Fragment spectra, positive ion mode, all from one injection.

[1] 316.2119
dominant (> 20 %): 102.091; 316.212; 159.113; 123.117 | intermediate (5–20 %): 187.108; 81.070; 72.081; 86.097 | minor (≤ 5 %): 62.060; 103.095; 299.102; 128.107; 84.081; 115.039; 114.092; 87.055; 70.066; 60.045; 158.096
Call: C16H30NO5+; most likely C16H29NO5 as [M+H]+. No structure assigned. A better scan would help confirm this. (p = 0.84). RT = 2.1 min.
Possible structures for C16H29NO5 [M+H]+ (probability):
  0.09 COC(=O)CCC(=O)OCCN1C(C)(C)CC(O)CC1(C)C
  0.03 CC1(C)CC(OC(=O)CCCC(=O)O)CC(C)(C)N1CCO (in silico)
  0.88 other
Peaks:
  316.212 = C16H30NO5+ precursor
  128.107 = C7H14NO+
  123.117 = C9H15+
  102.091 = C5H12NO+
  86.097 = C5H12N+
  81.070 = C6H9+
  72.081 = C4H10N+
  62.060 = C2H8NO+

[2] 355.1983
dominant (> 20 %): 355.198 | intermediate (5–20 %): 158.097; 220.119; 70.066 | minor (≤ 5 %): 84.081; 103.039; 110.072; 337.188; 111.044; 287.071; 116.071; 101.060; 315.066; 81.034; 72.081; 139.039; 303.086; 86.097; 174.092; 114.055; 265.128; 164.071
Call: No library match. No formula scored well. Mass differences fit H2O to 337.188. Small ions: 158.097 C11H12N+, 139.039 C7H7O3+, 116.071 C5H10NO2+, 114.055 C5H8NO2+, 111.044 C6H7O2+, 110.072 C5H8N3+, 103.039 C4H7O3+, 101.060 C5H9O2+, 86.097 C5H12N+, 84.081 C5H10N+, 81.034 C5H5O+, 72.081 C4H10N+, 70.066 C4H8N+. RT = 2.0 min

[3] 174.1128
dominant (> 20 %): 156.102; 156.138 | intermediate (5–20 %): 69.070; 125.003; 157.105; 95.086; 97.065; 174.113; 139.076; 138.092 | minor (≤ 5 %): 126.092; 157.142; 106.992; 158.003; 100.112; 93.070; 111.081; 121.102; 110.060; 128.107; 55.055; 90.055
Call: C8H16NO3+; most likely C8H15NO3 as [M+H]+. No structure assigned. (p = 0.77). RT = 2.0 min.
Peaks:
  174.113 = C8H16NO3+ precursor
  156.102 = C8H14NO2+ loss of H2O
  139.076 = C8H11O2+ loss of H2O + NH3
  138.092 = C8H12NO+ loss of 2 H2O
  126.092 = C7H12NO+ loss of CH4O2
  97.065 = C6H9O+ loss of C2H7NO2
  95.086 = C7H11+ loss of CH5NO3
  69.070 = C5H9+

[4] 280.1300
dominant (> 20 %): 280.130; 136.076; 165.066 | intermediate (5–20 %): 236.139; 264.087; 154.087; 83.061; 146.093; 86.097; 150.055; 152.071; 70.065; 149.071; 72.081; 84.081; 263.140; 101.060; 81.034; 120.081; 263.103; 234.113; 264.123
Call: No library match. Candidate ion formulas, none certain: C13H18N3O4+ 0.63. The first would be C13H17N3O4 as [M+H]+. Under C13H18N3O4+: main product ions: 263.103 C13H15N2O4+, 236.139 C12H18N3O2+, 165.066 C8H9N2O2+, 154.087 C8H12NO2+, 152.071 C8H10NO2+, 150.055 C8H8NO2+, 149.071 C8H9N2O+, 146.093 C5H12N3O2+, 136.076 C8H10NO+, 120.081 C8H10N+, 101.060 C5H9O2+, 86.097 C5H12N+, 84.081 C5H10N+, 83.061 C4H7N2+, 81.034 C5H5O+, 72.081 C4H10N+, 70.065 C4H8N+. Mass differences fit CO2 to 236.139. RT = 2.2 min

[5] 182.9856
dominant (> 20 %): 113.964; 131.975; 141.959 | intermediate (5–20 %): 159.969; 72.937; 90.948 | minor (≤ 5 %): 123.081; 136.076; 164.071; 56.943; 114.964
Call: Reads as inorganic or metal-containing ion. (p = 0.80). RT = 2.2 min

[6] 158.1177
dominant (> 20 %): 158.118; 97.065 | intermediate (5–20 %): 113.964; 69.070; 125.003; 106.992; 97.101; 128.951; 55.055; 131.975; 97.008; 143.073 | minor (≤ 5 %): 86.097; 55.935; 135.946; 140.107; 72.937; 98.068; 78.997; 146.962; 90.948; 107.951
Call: C8H16NO2+; most likely C8H15NO2 as [M+H]+. No structure assigned. (p = 0.83). RT = 2.1 min.
Peaks:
  158.118 = C8H16NO2+ precursor
  140.107 = C8H14NO+ loss of H2O
  97.101 = C7H13+ loss of CH3NO2
  97.065 = C6H9O+ loss of C2H7NO
  86.097 = C5H12N+ loss of C3H4O2
  69.070 = C5H9+ loss of C3H7NO2
  55.055 = C4H7+

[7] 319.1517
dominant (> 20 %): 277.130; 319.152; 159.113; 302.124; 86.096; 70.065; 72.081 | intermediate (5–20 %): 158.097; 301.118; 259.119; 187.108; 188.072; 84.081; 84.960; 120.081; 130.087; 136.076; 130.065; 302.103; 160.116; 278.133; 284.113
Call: Ion formula probably C14H19N6O3+. A better scan would help confirm this. (p = 0.75). RT = 2.0 min.
Peaks:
  319.152 = C14H19N6O3+ precursor
  302.124 = C14H16N5O3+ loss of NH3
  301.118 = C14H15N5O3+•
  277.130 = C13H17N4O3+ loss of CH2N2
  259.119 = C13H15N4O2+ loss of CH4N2O
  188.072 = C11H10NO2+
  187.108 = C8H15N2O3+
  159.113 = C7H15N2O2+
  158.097 = C11H12N+
  136.076 = C8H10NO+
  130.087 = C6H12NO2+
  130.065 = C9H8N+
  120.081 = C8H10N+
  86.096 = C5H12N+
  84.081 = C5H10N+
  72.081 = C4H10N+
  70.065 = C4H8N+

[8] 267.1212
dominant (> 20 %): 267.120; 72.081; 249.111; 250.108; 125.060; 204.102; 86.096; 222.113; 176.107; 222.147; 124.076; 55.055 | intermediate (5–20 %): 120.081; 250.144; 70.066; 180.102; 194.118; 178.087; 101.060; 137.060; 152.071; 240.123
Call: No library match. No formula scored well. Mass differences fit H2O to 249.111. Small ions: 125.060 C7H9O2+, 124.076 C7H10NO+, 120.081 C8H10N+, 101.060 C5H9O2+, 86.096 C5H12N+, 72.081 C4H10N+, 70.066 C4H8N+, 55.055 C4H7+. RT = 2.1 min

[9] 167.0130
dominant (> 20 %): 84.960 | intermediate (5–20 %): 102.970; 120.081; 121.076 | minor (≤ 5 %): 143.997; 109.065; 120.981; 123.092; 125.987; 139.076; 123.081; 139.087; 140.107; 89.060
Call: Reads as inorganic or metal-containing ion. (p = 0.80). RT = 2.0 min

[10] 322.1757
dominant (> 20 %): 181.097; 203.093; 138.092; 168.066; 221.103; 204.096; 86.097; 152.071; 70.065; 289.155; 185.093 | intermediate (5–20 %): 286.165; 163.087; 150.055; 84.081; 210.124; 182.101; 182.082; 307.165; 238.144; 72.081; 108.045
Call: C16H24N3O4+; most likely C16H23N3O4 as [M+H]+. No structure assigned. A better scan would help confirm this. (p = 0.77). RT = 2.2 min.
Peaks:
  238.144 = C13H20NO3+ loss of C3H4N2O
  210.124 = C10H16N3O2+
  185.093 = C8H13N2O3+
  182.082 = C9H12NO3+
  181.097 = C9H13N2O2+
  168.066 = C8H10NO3+
  163.087 = C9H11N2O+
  152.071 = C8H10NO2+
  150.055 = C8H8NO2+
  138.092 = C8H12NO+
  108.045 = C6H6NO+
  86.097 = C5H12N+
  84.081 = C5H10N+
  72.081 = C4H10N+
  70.065 = C4H8N+

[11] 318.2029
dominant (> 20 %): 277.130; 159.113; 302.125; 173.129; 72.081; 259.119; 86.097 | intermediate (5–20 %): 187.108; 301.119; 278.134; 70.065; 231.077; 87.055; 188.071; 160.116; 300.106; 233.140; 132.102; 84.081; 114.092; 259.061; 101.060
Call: C14H28N3O5+; most likely C14H27N3O5 as [M+H]+. No structure assigned. RT = 2.0 min

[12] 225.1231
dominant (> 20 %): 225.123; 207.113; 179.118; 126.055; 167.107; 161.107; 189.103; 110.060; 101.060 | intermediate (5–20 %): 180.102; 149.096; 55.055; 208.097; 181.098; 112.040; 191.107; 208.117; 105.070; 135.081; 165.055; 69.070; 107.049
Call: Ion formula C11H17N2O3+; adduct and structure open. A better scan would help confirm this. (p = 0.97). RT = 2.2 min.
Peaks:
  225.123 = C11H17N2O3+ precursor
  208.097 = C11H14NO3+ loss of NH3
  207.113 = C11H15N2O2+ loss of H2O
  189.103 = C11H13N2O+ loss of 2 H2O
  181.098 = C9H13N2O2+ loss of C2H4O
  180.102 = C10H14NO2+ loss of CH3NO
  179.118 = C10H15N2O+ loss of CH2O2
  167.107 = C10H15O2+ loss of CH2N2O
  165.055 = C9H9O3+ loss of C2H8N2
  161.107 = C10H13N2+ loss of CH2O2 + H2O
  149.096 = C10H13O+ loss of CH4N2O2
  135.081 = C9H11O+ loss of C2H6N2O2
  126.055 = C6H8NO2+ loss of C5H9NO
  112.040 = C5H6NO2+
  110.060 = C6H8NO+
  107.049 = C7H7O+
  105.070 = C8H9+
  101.060 = C5H9O2+
  69.070 = C5H9+
  55.055 = C4H7+

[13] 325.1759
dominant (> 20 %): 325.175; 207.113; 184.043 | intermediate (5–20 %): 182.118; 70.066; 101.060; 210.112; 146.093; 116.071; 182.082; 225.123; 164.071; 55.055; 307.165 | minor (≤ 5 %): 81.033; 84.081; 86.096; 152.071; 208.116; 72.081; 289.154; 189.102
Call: Ion formula probably C16H25N2O5+. (p = 0.63). RT = 2.1 min.
Peaks:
  325.175 = C16H25N2O5+ precursor
  307.165 = C16H23N2O4+ loss of H2O
  225.123 = C11H17N2O3+
  210.112 = C11H16NO3+
  207.113 = C11H15N2O2+
  189.102 = C11H13N2O+
  182.118 = C10H16NO2+
  182.082 = C9H12NO3+
  164.071 = C9H10NO2+
  152.071 = C8H10NO2+
  116.071 = C5H10NO2+
  101.060 = C5H9O2+
  86.096 = C5H12N+
  84.081 = C5H10N+
  81.033 = C5H5O+
  72.081 = C4H10N+
  70.066 = C4H8N+
  55.055 = C4H7+

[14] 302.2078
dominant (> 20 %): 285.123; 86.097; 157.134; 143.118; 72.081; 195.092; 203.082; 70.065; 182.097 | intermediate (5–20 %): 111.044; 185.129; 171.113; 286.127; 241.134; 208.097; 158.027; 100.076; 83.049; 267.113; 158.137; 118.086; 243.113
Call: C14H28N3O4+; most likely C14H27N3O4 as [M+H]+. No structure assigned. (p = 0.92). RT = 2.2 min.
Peaks:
  185.129 = C9H17N2O2+
  171.113 = C8H15N2O2+
  157.134 = C8H17N2O+
  143.118 = C7H15N2O+
  118.086 = C5H12NO2+
  111.044 = C6H7O2+
  100.076 = C5H10NO+
  86.097 = C5H12N+
  83.049 = C5H7O+
  72.081 = C4H10N+
  70.065 = C4H8N+

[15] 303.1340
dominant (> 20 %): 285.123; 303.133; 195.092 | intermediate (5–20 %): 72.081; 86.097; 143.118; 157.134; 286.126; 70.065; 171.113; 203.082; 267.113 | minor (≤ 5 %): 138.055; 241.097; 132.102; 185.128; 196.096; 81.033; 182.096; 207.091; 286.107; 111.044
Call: [M+H]+ of C16H18N2O4; best candidate, uncertain: Aspergillspin B, OCC(O)C(O)CC(O)c1nccc2c1[nH]c1ccccc12. (p = 0.51). RT = 2.2 min.
Possible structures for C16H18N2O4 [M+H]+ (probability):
  0.51 Aspergillspin B, OCC(O)C(O)CC(O)c1nccc2c1[nH]c1ccccc12
  0.49 other
Peaks:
  303.133 = C16H19N2O4+ precursor
  285.123 = C16H17N2O3+ loss of H2O
  267.113 = C16H15N2O2+ loss of 2 H2O
  241.097 = C14H13N2O2+ loss of C2H6O2
  203.082 = C11H11N2O2+
  195.092 = C13H11N2+
  171.113 = C8H15N2O2+
  138.055 = C7H8NO2+
  132.102 = C6H14NO2+
  86.097 = C5H12N+
  81.033 = C5H5O+
  72.081 = C4H10N+
  70.065 = C4H8N+

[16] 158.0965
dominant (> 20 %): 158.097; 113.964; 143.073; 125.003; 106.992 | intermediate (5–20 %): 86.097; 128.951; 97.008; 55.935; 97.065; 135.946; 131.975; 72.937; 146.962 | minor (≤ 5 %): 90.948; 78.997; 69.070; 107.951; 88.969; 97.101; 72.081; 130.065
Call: Ion formula C11H12N+; adduct and structure open. May be an in-source fragment. RT = 2.1 min

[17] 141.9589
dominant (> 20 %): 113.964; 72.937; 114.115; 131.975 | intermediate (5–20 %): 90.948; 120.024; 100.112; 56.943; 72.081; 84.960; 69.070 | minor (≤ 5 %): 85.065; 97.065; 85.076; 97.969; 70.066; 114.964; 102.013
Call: Reads as inorganic or metal-containing ion. (p = 0.80). RT = 2.1 min

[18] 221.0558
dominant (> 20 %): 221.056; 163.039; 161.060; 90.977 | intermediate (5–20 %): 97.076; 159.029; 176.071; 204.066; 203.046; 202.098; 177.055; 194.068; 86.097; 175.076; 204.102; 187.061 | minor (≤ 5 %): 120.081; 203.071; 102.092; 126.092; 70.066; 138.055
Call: Ion formula probably C10H9N2O4+. RT = 1.9 min

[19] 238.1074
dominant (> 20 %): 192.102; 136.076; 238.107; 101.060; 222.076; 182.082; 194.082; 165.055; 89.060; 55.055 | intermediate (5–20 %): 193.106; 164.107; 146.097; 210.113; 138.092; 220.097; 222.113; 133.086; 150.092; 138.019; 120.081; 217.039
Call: [M+H]+ of C12H15NO4; best candidate, uncertain: 3-(4-hydroxyphenyl)-2-(propanoylamino)propanoic acid, CCC(=O)NC(Cc1ccc(O)cc1)C(=O)O. Class: Carboxylic acids and derivatives. (p = 0.56). RT = 2.1 min.
Possible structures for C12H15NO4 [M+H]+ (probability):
  0.56 3-(4-hydroxyphenyl)-2-(propanoylamino)propanoic acid, CCC(=O)NC(Cc1ccc(O)cc1)C(=O)O
  0.44 other
Peaks:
  238.107 = C12H16NO4+ precursor
  222.076 = C11H12NO4+ loss of CH4
  220.097 = C12H14NO3+ loss of H2O
  210.113 = C11H16NO3+ loss of CO
  194.082 = C10H12NO3+ loss of C2H4O
  192.102 = C11H14NO2+ loss of CH2O2
  182.082 = C9H12NO3+ loss of C3H4O
  165.055 = C9H9O3+ loss of C3H7NO
  164.107 = C10H14NO+ loss of C2H2O3
  150.092 = C9H12NO+ loss of C3H4O3
  146.097 = C10H12N+ loss of C2H4O4
  138.092 = C8H12NO+
  138.019 = C6H4NO3+
  136.076 = C8H10NO+
  133.086 = C6H13O3+
  120.081 = C8H10N+
  101.060 = C5H9O2+
  89.060 = C4H9O2+
  55.055 = C4H7+

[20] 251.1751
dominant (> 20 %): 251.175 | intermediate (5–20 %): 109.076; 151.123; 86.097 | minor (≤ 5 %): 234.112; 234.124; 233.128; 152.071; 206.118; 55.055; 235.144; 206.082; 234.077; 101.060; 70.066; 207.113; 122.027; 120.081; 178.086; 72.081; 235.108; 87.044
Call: Ion formula probably C14H23N2O2+. A better scan would help confirm this. (p = 0.73). RT = 2.0 min.
Peaks:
  251.175 = C14H23N2O2+ precursor
  235.144 = C13H19N2O2+ loss of CH4
  207.113 = C11H15N2O2+ loss of C3H8
  206.118 = C12H16NO2+ loss of C2H7N
  178.086 = C10H12NO2+ loss of C4H11N
  152.071 = C8H10NO2+ loss of C6H13N
  151.123 = C9H15N2+
  120.081 = C8H10N+
  109.076 = C6H9N2+
  101.060 = C5H9O2+
  87.044 = C4H7O2+
  86.097 = C5H12N+
  72.081 = C4H10N+
  70.066 = C4H8N+
  55.055 = C4H7+

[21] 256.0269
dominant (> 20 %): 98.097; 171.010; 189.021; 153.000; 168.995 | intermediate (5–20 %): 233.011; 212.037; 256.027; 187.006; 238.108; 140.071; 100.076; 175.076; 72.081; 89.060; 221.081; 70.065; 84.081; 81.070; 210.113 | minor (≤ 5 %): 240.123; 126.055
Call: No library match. No formula scored well. Mass differences fit CO2 to 212.037. Small ions: 81.070 C6H9+, 70.065 C4H8N+. RT = 2.0 min

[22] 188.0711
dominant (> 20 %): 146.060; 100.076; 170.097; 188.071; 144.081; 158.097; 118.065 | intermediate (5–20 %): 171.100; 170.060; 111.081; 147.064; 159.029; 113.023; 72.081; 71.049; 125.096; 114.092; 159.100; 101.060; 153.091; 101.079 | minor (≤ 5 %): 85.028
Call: Ion formula C11H10NO2+; adduct and structure open. May be an in-source fragment. RT = 2.0 min
